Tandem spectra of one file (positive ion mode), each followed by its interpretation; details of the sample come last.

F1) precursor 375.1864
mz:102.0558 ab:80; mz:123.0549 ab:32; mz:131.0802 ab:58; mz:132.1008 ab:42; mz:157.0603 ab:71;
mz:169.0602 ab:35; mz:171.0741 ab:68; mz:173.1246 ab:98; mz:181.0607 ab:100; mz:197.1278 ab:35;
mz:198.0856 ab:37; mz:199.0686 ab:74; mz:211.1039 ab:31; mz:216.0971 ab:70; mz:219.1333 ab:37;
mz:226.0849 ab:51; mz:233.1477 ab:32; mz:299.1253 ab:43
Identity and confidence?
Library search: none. No confident formula. Small ions: 169.0602 C7H9N2O3+, 157.0603 C6H9N2O3+, 123.0549 C6H7N2O+. It comes off at 1.0 min.

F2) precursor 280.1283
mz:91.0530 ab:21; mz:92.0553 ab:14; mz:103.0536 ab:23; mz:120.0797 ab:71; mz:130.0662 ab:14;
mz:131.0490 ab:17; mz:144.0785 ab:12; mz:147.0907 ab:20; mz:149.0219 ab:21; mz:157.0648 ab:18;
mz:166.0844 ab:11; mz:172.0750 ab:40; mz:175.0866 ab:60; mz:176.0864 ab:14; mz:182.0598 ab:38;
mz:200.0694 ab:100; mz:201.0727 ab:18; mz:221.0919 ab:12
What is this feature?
Likely asparaginyl-phenylalanine, NC(=O)CC(N)C(=O)NC(Cc1ccccc1)C(=O)O or a close isomer (C13H17N3O4, [M+H]+). It comes off at 0.9 min.
Peak formulas, by exact mass: 91.0530: C7H7+ (C6H11N3O4 lost) | 103.0536: C8H7+ (C5H11N3O4 lost) | 120.0797: C8H10N+ (C5H8N2O4 lost) | 131.0490: C9H7O+ (C4H11N3O3 lost) | 147.0907: C9H11N2+ (C4H7NO4 lost) | 157.0648: C11H9O+ (C2H9N3O3 lost) | 172.0750: C11H10NO+ (C2H8N2O3 lost) | 175.0866: C10H11N2O+ (C3H7NO3 lost) | 182.0598: C12H8NO+ (CH10N2O3 lost) | 200.0694: C12H10NO2+ (CH8N2O2 lost) | 221.0919: C11H13N2O3+ (C2H5NO lost)
Chance of each structure for C13H17N3O4 [M+H]+: asparaginyl-phenylalanine, NC(=O)CC(N)C(=O)NC(Cc1ccccc1)C(=O)O (0.77) | other (0.23)

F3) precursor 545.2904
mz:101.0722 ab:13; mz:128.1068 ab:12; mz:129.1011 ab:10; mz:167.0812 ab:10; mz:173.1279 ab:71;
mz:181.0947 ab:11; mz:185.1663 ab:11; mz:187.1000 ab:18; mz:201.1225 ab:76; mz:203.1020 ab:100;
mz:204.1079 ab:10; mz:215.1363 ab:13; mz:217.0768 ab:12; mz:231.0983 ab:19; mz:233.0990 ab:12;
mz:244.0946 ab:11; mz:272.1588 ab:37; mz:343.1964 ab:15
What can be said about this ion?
Ion formula probably C23H41N6O9+. A better scan would help confirm this. It comes off at 0.9 min.
Peak formulas, by exact mass: 128.1068: C7H14NO+ | 129.1011: C6H13N2O+ | 167.0812: C8H11N2O2+ | 173.1279: C8H17N2O2+ | 201.1225: C9H17N2O3+ | 203.1020: C8H15N2O4+ | 231.0983: C10H11N6O+ | 233.0990: C6H13N6O4+
Chance of each structure for C23H40N6O9 [M+H]+: CC(NC(=O)C(NC(=O)C(N)C(C)O)C(C)C)C(=O)NC(C)C(=O)N1CCCC1C(=O)NC(CO)C(=O)O (0.25) | other (0.75)

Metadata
Organism: Homo sapiens
Acquired on: maXis
Preparation in this study: C18 reversed-phase LC-MS/MS, positive polarity, maXis instrument.
Clinical group: inflammatory bowel disease
Method: C18 LC-MS/MS, positive mode, maXis
Material: stool
Data set: IBD Biobank Stool Samples - C18-LC-MS/MS Positive Polarity
